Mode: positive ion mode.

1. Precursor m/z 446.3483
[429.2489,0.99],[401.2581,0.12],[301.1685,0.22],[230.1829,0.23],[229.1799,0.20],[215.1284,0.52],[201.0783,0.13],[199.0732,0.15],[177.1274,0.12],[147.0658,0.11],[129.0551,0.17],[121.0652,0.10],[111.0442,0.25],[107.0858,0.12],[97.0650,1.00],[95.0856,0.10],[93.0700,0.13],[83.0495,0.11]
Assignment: C24H48NO6+; most likely C24H44O6 as [M+NH4]+. No structure assigned. Observed at 630 s.
Fragment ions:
- 83.0495 = C5H7O+
- 93.0700 = C7H9+
- 95.0856 = C7H11+
- 97.0650 = C6H9O+
- 107.0858 = C8H11+
- 111.0442 = C6H7O2+
- 121.0652 = C8H9O+
- 129.0551 = C6H9O3+
- 147.0658 = C6H11O4+
- 177.1274 = C12H17O+
- 215.1284 = C11H19O4+
- 229.1799 = C13H25O3+

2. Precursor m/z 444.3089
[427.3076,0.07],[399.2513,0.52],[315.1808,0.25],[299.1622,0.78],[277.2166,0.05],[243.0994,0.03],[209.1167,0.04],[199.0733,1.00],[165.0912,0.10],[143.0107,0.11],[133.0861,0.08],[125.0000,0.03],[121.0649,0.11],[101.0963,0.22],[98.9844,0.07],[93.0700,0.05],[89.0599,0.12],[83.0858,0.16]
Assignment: Best ion formula, uncertain: C20H47NO7P+. A better scan would help confirm this. Observed at 631 s.
Fragment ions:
- 83.0858 = C6H11+
- 89.0599 = C4H9O2+
- 93.0700 = C7H9+
- 98.9844 = H4O4P+
- 101.0963 = C6H13O+
- 121.0649 = C8H9O+
- 133.0861 = C6H13O3+
- 143.0107 = C2H8O5P+
- 165.0912 = C10H13O2+
- 199.0733 = C6H16O5P+
- 209.1167 = C12H17O3+
- 277.2166 = C18H29O2+
- 299.1622 = C12H28O6P+
- 399.2513 = C18H40O7P+ (C2H7N lost)

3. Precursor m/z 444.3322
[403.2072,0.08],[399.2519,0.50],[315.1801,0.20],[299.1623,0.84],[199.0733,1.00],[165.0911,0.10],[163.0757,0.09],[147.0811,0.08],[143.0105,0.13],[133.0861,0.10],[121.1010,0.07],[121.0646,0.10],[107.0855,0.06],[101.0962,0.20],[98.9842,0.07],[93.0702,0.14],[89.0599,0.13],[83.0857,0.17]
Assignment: C24H46NO6+; most likely C24H42O6 as [M+NH4]+. No structure assigned. Much of the strong signal is not assigned to this ion. Observed at 631 s.

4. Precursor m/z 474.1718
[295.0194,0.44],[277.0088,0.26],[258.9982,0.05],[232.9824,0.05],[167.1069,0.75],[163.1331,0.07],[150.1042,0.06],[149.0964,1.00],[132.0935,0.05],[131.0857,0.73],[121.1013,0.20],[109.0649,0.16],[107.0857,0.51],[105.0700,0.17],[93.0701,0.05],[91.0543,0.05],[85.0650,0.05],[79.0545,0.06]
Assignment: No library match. Formula: undetermined. Small ions: 163.1331 C8H19O3+, 131.0857 C10H11+, 121.1013 C9H13+, 107.0857 C8H11+, 105.0700 C8H9+, 85.0650 C5H9O+, 79.0545 C6H7+. Observed at 632 s.

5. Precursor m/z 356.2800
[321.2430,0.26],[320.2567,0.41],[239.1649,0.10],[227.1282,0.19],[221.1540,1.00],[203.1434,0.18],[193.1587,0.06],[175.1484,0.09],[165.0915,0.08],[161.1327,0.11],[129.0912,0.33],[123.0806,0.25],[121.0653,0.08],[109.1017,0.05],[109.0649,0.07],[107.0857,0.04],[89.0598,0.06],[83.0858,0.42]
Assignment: Best ion formula, uncertain: C20H38NO4+. A better scan would help confirm this. Observed at 632 s.
Fragment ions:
- 83.0858 = C6H11+
- 107.0857 = C8H11+
- 109.0649 = C7H9O+
- 109.1017 = C8H13+
- 121.0653 = C8H9O+
- 123.0806 = C8H11O+
- 129.0912 = C7H13O2+
- 161.1327 = C12H17+
- 165.0915 = C10H13O2+
- 175.1484 = C13H19+
- 193.1587 = C13H21O+
- 227.1282 = C12H19O4+
- 239.1649 = C14H23O3+
- 321.2430 = C20H33O3+ (H2O + NH3 lost)

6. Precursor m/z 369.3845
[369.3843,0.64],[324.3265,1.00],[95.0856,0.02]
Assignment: [M+H]+ of C23H48N2O; probably Stearamidopropyl dimethylamine, CCCCCCCCCCCCCCCCCC(=O)NCCCN(C)C or a near isomer. Class: Fatty Acyls. Observed at 633 s.
Structure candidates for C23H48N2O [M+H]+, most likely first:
- Stearamidopropyl dimethylamine, CCCCCCCCCCCCCCCCCC(=O)NCCCN(C)C: 0.81
- none of these: 0.19
Fragment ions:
- 324.3265 = C21H42NO+ (C2H7N lost)
- 369.3843 = C23H49N2O+ (precursor)

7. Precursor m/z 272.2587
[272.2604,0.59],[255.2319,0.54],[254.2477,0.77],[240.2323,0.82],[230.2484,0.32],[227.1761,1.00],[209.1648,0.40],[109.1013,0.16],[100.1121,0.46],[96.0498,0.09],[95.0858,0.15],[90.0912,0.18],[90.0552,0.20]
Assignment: Ion formula C16H34NO2+; adduct and structure open. Observed at 633 s.
Fragment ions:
- 90.0552 = C3H8NO2+
- 90.0912 = C4H12NO+
- 95.0858 = C7H11+
- 100.1121 = C6H14N+
- 109.1013 = C8H13+
- 230.2484 = C14H32NO+ (C2H2O lost)
- 240.2323 = C15H30NO+ (CH4O lost)
- 254.2477 = C16H32NO+ (H2O lost)
- 255.2319 = C16H31O2+ (NH3 lost)
- 272.2604 = C16H34NO2+ (precursor)

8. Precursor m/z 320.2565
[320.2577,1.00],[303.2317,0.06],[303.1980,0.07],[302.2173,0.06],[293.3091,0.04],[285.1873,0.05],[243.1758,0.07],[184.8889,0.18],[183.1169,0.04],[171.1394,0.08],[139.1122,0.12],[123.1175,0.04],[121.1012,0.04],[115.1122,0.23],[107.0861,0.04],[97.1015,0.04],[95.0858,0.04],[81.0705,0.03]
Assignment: Ion formula C18H35NNaO2+; adduct and structure open. Another ion of the same compound would help confirm this. Observed at 633 s.

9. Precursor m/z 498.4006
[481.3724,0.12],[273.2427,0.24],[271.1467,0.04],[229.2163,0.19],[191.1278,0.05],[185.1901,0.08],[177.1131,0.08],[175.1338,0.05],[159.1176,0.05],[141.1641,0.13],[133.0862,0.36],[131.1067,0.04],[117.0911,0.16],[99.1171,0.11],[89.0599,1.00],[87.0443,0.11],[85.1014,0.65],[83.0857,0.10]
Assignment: [M+NH4]+ of C25H52O8; a weak lead is CCCCCCCCCCCOCCOCCOCCOCCOCCOCCOCCO or something close to it. Observed at 636 s.
Fragment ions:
- 83.0857 = C6H11+
- 85.1014 = C6H13+
- 87.0443 = C4H7O2+
- 89.0599 = C4H9O2+
- 99.1171 = C7H15+
- 117.0911 = C6H13O2+
- 131.1067 = C7H15O2+
- 133.0862 = C6H13O3+
- 141.1641 = C10H21+
- 159.1176 = C12H15+
- 175.1338 = C9H19O3+
- 177.1131 = C8H17O4+
- 185.1901 = C12H25O+
- 191.1278 = C9H19O4+
- 229.2163 = C14H29O2+
- 273.2427 = C16H33O3+
- 481.3724 = C25H53O8+ (NH3 lost)

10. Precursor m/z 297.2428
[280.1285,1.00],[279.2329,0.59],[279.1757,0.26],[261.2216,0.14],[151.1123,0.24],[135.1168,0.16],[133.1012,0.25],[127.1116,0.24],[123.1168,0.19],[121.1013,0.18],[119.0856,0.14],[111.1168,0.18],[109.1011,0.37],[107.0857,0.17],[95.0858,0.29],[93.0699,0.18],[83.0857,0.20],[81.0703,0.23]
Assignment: Ion formula C18H33O3+; adduct and structure open. Observed at 636 s.
Fragment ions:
- 81.0703 = C6H9+
- 83.0857 = C6H11+
- 93.0699 = C7H9+
- 95.0858 = C7H11+
- 107.0857 = C8H11+
- 109.1011 = C8H13+
- 111.1168 = C8H15+
- 119.0856 = C9H11+
- 121.1013 = C9H13+
- 123.1168 = C9H15+
- 127.1116 = C8H15O+
- 133.1012 = C10H13+
- 135.1168 = C10H15+
- 151.1123 = C10H15O+
- 261.2216 = C18H29O+ (2 H2O lost)
- 279.2329 = C18H31O2+ (H2O lost)

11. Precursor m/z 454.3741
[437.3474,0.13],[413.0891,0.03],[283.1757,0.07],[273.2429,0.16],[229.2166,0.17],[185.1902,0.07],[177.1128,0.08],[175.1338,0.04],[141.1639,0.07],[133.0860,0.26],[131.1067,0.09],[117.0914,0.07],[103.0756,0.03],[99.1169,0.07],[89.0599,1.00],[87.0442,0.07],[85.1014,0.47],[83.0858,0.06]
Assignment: [M+NH4]+ of C23H48O7; a weak lead is CCCCCCCCCCCOCCOCCOCCOCCOCCOCCO or something close to it. Class: Organooxygen compounds. Observed at 637 s.
Fragment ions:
- 83.0858 = C6H11+
- 85.1014 = C6H13+
- 87.0442 = C4H7O2+
- 89.0599 = C4H9O2+
- 99.1169 = C7H15+
- 117.0914 = C6H13O2+
- 131.1067 = C7H15O2+
- 133.0860 = C6H13O3+
- 141.1639 = C10H21+
- 177.1128 = C8H17O4+
- 185.1902 = C12H25O+
- 229.2166 = C14H29O2+
- 283.1757 = C12H27O7+
- 437.3474 = C23H49O7+ (NH3 lost)

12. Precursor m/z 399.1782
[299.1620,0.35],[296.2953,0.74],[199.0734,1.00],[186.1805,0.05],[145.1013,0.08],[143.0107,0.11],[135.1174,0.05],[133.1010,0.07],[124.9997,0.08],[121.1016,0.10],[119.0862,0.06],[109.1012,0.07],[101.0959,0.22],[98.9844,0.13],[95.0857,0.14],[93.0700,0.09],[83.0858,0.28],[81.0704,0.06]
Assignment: Tentatively Tributyl citrate, CCCCOC(=O)CC(O)(CC(=O)OCCCC)C(=O)OCCCC (C18H32O7, [M+K]+). Another ion of the same compound would help confirm this. Observed at 638 s.
Fragment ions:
- 81.0704 = C6H9+
- 83.0858 = C6H11+
- 93.0700 = C7H9+
- 95.0857 = C7H11+
- 98.9844 = C2H4KO2+
- 101.0959 = C6H13O+
- 109.1012 = C8H13+
- 119.0862 = C9H11+
- 121.1016 = C9H13+
- 124.9997 = C4H6KO2+
- 133.1010 = C10H13+
- 135.1174 = C10H15+
- 143.0107 = C4H8KO3+
- 145.1013 = C11H13+
- 199.0734 = C8H16KO3+
- 299.1620 = C14H28KO4+

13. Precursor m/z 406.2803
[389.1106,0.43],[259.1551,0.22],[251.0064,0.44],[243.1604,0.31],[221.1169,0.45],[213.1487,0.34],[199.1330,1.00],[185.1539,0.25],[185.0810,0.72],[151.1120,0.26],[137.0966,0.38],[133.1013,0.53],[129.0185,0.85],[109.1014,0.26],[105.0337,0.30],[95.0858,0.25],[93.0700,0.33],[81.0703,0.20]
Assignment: Best ion formula, uncertain: C20H40NO7+. Observed at 638 s.
Fragment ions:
- 81.0703 = C6H9+
- 93.0700 = C7H9+
- 95.0858 = C7H11+
- 105.0337 = C7H5O+
- 109.1014 = C8H13+
- 129.0185 = C5H5O4+
- 133.1013 = C10H13+
- 137.0966 = C9H13O+
- 151.1120 = C10H15O+
- 185.0810 = C9H13O4+
- 185.1539 = C11H21O2+
- 199.1330 = C11H19O3+
- 213.1487 = C12H21O3+
- 221.1169 = C13H17O3+
- 243.1604 = C13H23O4+
- 259.1551 = C13H23O5+

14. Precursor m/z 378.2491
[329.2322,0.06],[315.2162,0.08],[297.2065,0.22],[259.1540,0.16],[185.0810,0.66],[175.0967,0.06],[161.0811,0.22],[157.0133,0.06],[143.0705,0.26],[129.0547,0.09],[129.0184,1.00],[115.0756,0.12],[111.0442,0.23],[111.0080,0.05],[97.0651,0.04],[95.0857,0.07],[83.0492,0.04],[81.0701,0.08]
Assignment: Tentatively Tributyl citrate, CCCCOC(=O)CC(O)(CC(=O)OCCCC)C(=O)OCCCC (C18H32O7, [M+NH4]+). Class: Carboxylic acids and derivatives. Observed at 639 s.
Structure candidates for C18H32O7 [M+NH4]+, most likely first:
- Tributyl citrate, CCCCOC(=O)CC(O)(CC(=O)OCCCC)C(=O)OCCCC: 0.59
- tris(2-methylpropyl) 2-hydroxypropane-1,2,3-tricarboxylate, CC(C)COC(=O)CC(O)(CC(=O)OCC(C)C)C(=O)OCC(C)C: 0.10
- CCCCOC(=O)CC(O)(CC(=O)OCC(C)C)C(=O)OCC(C)C: 0.04
- none of these: 0.27
Fragment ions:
- 81.0701 = C6H9+
- 83.0492 = C5H7O+
- 95.0857 = C7H11+
- 97.0651 = C6H9O+
- 111.0080 = C5H3O3+
- 111.0442 = C6H7O2+
- 115.0756 = C6H11O2+
- 129.0184 = C5H5O4+
- 129.0547 = C6H9O3+
- 143.0705 = C7H11O3+
- 157.0133 = C6H5O5+
- 161.0811 = C7H13O4+
- 175.0967 = C8H15O4+
- 185.0810 = C9H13O4+
- 259.1540 = C13H23O5+
- 297.2065 = C17H29O4+ (CH7NO3 lost)
- 315.2162 = C17H31O5+ (CH5NO2 lost)

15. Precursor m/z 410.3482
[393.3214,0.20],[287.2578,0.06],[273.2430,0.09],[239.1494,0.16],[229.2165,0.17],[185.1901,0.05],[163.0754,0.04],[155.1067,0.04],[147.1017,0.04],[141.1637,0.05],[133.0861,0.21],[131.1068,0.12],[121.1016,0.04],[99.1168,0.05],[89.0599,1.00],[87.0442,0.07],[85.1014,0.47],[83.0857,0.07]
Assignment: [M+NH4]+ of C21H44O6; a weak lead is 2-[2-[2-[2-(2-undecoxyethoxy)ethoxy]ethoxy]ethoxy]ethanol, CCCCCCCCCCCOCCOCCOCCOCCOCCO or something close to it. Class: Organooxygen compounds. Observed at 639 s.
Fragment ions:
- 83.0857 = C6H11+
- 85.1014 = C6H13+
- 87.0442 = C4H7O2+
- 99.1168 = C7H15+
- 121.1016 = C9H13+
- 131.1068 = C7H15O2+
- 141.1637 = C10H21+
- 147.1017 = C7H15O3+
- 185.1901 = C12H25O+
- 239.1494 = C10H23O6+
- 393.3214 = C21H45O6+ (NH3 lost)

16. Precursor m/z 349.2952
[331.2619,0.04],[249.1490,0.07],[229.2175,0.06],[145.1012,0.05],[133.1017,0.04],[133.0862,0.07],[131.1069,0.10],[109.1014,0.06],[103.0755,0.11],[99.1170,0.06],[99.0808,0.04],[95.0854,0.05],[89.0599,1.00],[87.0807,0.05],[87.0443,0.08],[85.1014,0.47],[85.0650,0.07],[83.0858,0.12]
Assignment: C19H41O5+; most likely C19H40O5 as [M+H]+. No structure assigned. Observed at 640 s.
Structure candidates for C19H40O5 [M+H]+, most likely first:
- CCCCCCCCCCOCCOCCOCCOCC(C)O (in silico): 0.08
- CCCCCCCCCCOCC(C)OCCOCCOCCO (in silico): 0.03
- CCCCCCCCCCOCCOCCOCCOCCCO (in silico): 0.03
- none of these: 0.86
Fragment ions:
- 83.0858 = C6H11+
- 85.0650 = C5H9O+
- 85.1014 = C6H13+
- 87.0443 = C4H7O2+
- 87.0807 = C5H11O+
- 95.0854 = C7H11+
- 99.0808 = C6H11O+
- 99.1170 = C7H15+
- 103.0755 = C5H11O2+
- 109.1014 = C8H13+
- 131.1069 = C7H15O2+
- 133.1017 = C10H13+
- 145.1012 = C11H13+
- 229.2175 = C14H29O2+

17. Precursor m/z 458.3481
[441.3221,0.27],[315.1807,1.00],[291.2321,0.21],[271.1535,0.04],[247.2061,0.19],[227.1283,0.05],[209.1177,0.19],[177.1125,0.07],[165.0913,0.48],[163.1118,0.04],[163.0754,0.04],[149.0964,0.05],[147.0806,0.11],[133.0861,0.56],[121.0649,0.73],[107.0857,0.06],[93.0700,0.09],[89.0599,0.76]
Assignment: [M+NH4]+ of C25H44O6; a weak lead is CCCCCCCCCc1ccc(OCCOCCOCCOCCOCCO)cc1 or something close to it. Class: Benzene and substituted derivatives. Observed at 643 s.
Structure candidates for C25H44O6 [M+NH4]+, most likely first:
- CCCCCCC(C)(C)c1ccc(OCCOCCOCCOCCOCCO)cc1: 0.28
- CCCCCCCCCc1ccc(OCCOCCOCCOCCOCCO)cc1: 0.14
- none of these: 0.58
Fragment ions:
- 93.0700 = C7H9+
- 107.0857 = C8H11+
- 121.0649 = C8H9O+
- 147.0806 = C10H11O+
- 149.0964 = C10H13O+
- 163.0754 = C10H11O2+
- 163.1118 = C11H15O+
- 165.0913 = C10H13O2+
- 209.1177 = C12H17O3+
- 227.1283 = C12H19O4+
- 247.2061 = C17H27O+
- 271.1535 = C14H23O5+
- 315.1807 = C16H27O6+
- 441.3221 = C25H45O6+ (NH3 lost)

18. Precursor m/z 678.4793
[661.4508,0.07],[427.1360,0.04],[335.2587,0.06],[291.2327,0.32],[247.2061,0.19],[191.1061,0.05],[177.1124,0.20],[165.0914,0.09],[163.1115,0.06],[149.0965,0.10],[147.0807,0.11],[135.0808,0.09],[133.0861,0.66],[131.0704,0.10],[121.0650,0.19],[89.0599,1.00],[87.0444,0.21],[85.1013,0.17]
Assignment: [M+NH4]+ of C35H64O11; a weak lead is CCCCCCCCCc1ccc(OCCOCCOCCOCCOCCOCCOCCOCCOCCOCCO)cc1 or something close to it. Observed at 644 s.
Structure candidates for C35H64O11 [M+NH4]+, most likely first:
- CCCCCCCCCc1ccc(OCCOCCOCCOCCOCCOCCOCCOCCOCCOCCO)cc1: 0.18
- CCCCCCC(C)(C)c1ccc(OCCOCCOCCOCCOCCOCCOCCOCCOCCOCCO)cc1: 0.14
- CC(C)CC(C)CC(C)c1ccc(OCCOCCOCCOCCOCCOCCOCCOCCOCCOCCO)cc1: 0.06
- none of these: 0.62
Fragment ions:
- 85.1013 = C6H13+
- 87.0444 = C4H7O2+
- 89.0599 = C4H9O2+
- 121.0650 = C8H9O+
- 131.0704 = C6H11O3+
- 133.0861 = C6H13O3+
- 135.0808 = C9H11O+
- 147.0807 = C10H11O+
- 149.0965 = C10H13O+
- 163.1115 = C11H15O+
- 165.0914 = C10H13O2+
- 177.1124 = C8H17O4+
- 191.1061 = C12H15O2+
- 247.2061 = C17H27O+
- 291.2327 = C19H31O2+
- 335.2587 = C21H35O3+
- 661.4508 = C35H65O11+ (NH3 lost)

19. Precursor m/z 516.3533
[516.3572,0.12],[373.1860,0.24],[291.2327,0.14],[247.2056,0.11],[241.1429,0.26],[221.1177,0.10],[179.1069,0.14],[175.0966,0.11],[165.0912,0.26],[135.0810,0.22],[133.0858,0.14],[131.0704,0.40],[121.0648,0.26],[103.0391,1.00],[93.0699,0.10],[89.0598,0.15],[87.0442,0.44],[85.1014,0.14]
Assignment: [M+NH4]+ of C27H46O8; a weak lead is CCCCCCCCCc1ccc(OCCOCCOCCOCCOCCOCC(=O)O)cc1 or something close to it. Observed at 644 s.
Structure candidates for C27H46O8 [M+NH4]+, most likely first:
- CCCCCCCCCc1ccc(OCCOCCOCCOCCOCCOCC(=O)O)cc1: 0.42
- CCC(C)CCC(CC)c1ccc(OCCOCCOCCOCCOCCOCC(=O)O)cc1: 0.08
- none of these: 0.50
Fragment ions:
- 85.1014 = C6H13+
- 87.0442 = C4H7O2+
- 93.0699 = C7H9+
- 103.0391 = C4H7O3+
- 121.0648 = C8H9O+
- 131.0704 = C6H11O3+
- 135.0810 = C9H11O+
- 165.0912 = C10H13O2+
- 175.0966 = C8H15O4+
- 179.1069 = C11H15O2+
- 221.1177 = C13H17O3+
- 241.1429 = C13H21O4+
- 247.2056 = C17H27O+
- 291.2327 = C19H31O2+
- 373.1860 = C18H29O8+
- 516.3572 = C27H50NO8+ (precursor)

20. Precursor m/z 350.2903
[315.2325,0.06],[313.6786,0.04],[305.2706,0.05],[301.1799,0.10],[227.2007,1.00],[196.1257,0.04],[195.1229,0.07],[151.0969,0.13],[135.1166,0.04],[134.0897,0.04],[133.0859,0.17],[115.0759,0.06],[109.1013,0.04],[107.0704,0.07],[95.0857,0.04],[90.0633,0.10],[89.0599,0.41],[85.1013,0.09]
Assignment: Best ion formula, uncertain: C18H40NO5+. The call may need more than this one scan. Much of the strong signal is not assigned to this ion. Observed at 644 s.

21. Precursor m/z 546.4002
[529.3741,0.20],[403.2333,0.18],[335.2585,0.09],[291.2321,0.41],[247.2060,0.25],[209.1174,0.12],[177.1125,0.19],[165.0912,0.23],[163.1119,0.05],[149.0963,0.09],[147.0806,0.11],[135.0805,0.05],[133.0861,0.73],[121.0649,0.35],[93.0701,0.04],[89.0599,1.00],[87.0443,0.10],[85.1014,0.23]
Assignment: [M+NH4]+ of C29H52O8; a weak lead is CCCCCCCCCc1ccc(OCCOCCOCCOCCOCCOCCOCCO)cc1 or something close to it. Observed at 646 s.
Structure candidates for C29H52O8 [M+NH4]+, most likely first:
- CCCCCCCCCc1ccc(OCCOCCOCCOCCOCCOCCOCCO)cc1: 0.22
- CCCCCCC(C)(C)c1ccc(OCCOCCOCCOCCOCCOCCOCCO)cc1: 0.18
- none of these: 0.60
Fragment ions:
- 85.1014 = C6H13+
- 87.0443 = C4H7O2+
- 93.0701 = C7H9+
- 121.0649 = C8H9O+
- 135.0805 = C9H11O+
- 147.0806 = C10H11O+
- 149.0963 = C10H13O+
- 163.1119 = C11H15O+
- 165.0912 = C10H13O2+
- 209.1174 = C12H17O3+
- 247.2060 = C17H27O+
- 291.2321 = C19H31O2+
- 403.2333 = C20H35O8+
- 529.3741 = C29H53O8+ (NH3 lost)

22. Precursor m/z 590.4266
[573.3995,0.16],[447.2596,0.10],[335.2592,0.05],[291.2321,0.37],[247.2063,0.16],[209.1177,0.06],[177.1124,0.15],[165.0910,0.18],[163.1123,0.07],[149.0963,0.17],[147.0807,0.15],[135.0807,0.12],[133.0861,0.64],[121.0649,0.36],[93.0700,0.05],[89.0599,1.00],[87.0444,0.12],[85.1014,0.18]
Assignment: [M+NH4]+ of C31H56O9; a weak lead is CCCCCCCCCc1ccc(OCCOCCOCCOCCOCCOCCOCCOCCO)cc1 or something close to it. Observed at 647 s.
Structure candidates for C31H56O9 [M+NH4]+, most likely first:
- CCCCCCCCCc1ccc(OCCOCCOCCOCCOCCOCCOCCOCCO)cc1: 0.30
- CCCCCCC(C)(C)c1ccc(OCCOCCOCCOCCOCCOCCOCCOCCO)cc1: 0.20
- none of these: 0.50
Fragment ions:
- 85.1014 = C6H13+
- 87.0444 = C4H7O2+
- 93.0700 = C7H9+
- 121.0649 = C8H9O+
- 135.0807 = C9H11O+
- 147.0807 = C10H11O+
- 149.0963 = C10H13O+
- 163.1123 = C11H15O+
- 165.0910 = C10H13O2+
- 209.1177 = C12H17O3+
- 247.2063 = C17H27O+
- 291.2321 = C19H31O2+
- 447.2596 = C22H39O9+
- 573.3995 = C31H57O9+ (NH3 lost)

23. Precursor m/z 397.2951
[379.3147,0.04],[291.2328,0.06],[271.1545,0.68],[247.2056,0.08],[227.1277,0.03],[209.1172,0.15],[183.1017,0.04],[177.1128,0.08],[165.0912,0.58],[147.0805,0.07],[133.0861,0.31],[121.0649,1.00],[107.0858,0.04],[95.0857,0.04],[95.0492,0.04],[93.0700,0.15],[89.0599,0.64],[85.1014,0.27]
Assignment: [M+H]+ of C23H40O5; a weak lead is nonoxynol 4, CCCCCCCCCc1ccc(OCCOCCOCCOCCO)cc1 or something close to it. Observed at 648 s.
Structure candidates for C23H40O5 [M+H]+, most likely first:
- CCCCCCC(C)(C)c1ccc(OCCOCCOCCOCCO)cc1: 0.25
- nonoxynol 4, CCCCCCCCCc1ccc(OCCOCCOCCOCCO)cc1: 0.19
- none of these: 0.56
Fragment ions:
- 85.1014 = C6H13+
- 93.0700 = C7H9+
- 95.0492 = C6H7O+
- 121.0649 = C8H9O+
- 147.0805 = C10H11O+
- 165.0912 = C10H13O2+
- 183.1017 = C10H15O3+
- 209.1172 = C12H17O3+
- 247.2056 = C17H27O+
- 271.1545 = C14H23O5+
- 291.2328 = C19H31O2+

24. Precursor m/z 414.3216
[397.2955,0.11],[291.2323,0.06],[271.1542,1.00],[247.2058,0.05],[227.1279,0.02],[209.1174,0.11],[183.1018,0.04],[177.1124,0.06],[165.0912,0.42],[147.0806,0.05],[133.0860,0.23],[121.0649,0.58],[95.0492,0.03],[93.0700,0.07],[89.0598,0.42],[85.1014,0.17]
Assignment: C23H44NO5+; most likely C23H40O5 as [M+NH4]+. No structure assigned. Observed at 648 s.
Structure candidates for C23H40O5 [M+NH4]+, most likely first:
- CCCCCCC(C)(C)c1ccc(OCCOCCOCCOCCO)cc1: 0.30
- none of these: 0.70
Fragment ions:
- 85.1014 = C6H13+
- 93.0700 = C7H9+
- 121.0649 = C8H9O+
- 147.0806 = C10H11O+
- 165.0912 = C10H13O2+
- 183.1018 = C10H15O3+
- 209.1174 = C12H17O3+
- 271.1542 = C14H23O5+
- 397.2955 = C23H41O5+ (NH3 lost)

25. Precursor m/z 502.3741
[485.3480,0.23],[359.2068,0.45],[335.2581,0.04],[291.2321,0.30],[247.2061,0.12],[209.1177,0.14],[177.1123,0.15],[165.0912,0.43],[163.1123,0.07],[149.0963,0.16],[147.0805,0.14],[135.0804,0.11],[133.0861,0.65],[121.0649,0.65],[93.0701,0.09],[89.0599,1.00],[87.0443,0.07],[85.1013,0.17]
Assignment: [M+NH4]+ of C27H48O7; a weak lead is CCCCCCCCCc1ccc(OCCOCCOCCOCCOCCOCCO)cc1 or something close to it. Observed at 649 s.
Structure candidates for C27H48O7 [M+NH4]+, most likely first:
- CCCCCCC(C)(C)c1ccc(OCCOCCOCCOCCOCCOCCO)cc1: 0.21
- CCCCCCCCCc1ccc(OCCOCCOCCOCCOCCOCCO)cc1: 0.14
- none of these: 0.65
Fragment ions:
- 85.1013 = C6H13+
- 87.0443 = C4H7O2+
- 93.0701 = C7H9+
- 121.0649 = C8H9O+
- 135.0804 = C9H11O+
- 147.0805 = C10H11O+
- 149.0963 = C10H13O+
- 163.1123 = C11H15O+
- 165.0912 = C10H13O2+
- 209.1177 = C12H17O3+
- 247.2061 = C17H27O+
- 359.2068 = C18H31O7+
- 485.3480 = C27H49O7+ (NH3 lost)

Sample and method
Source given for the study: environmental samples
MS platform: Q Exactive
Material: reef water dissolved organic matter
Setting: coral reef
Dataset: Moorea2021 Diel PearlJam Recharge
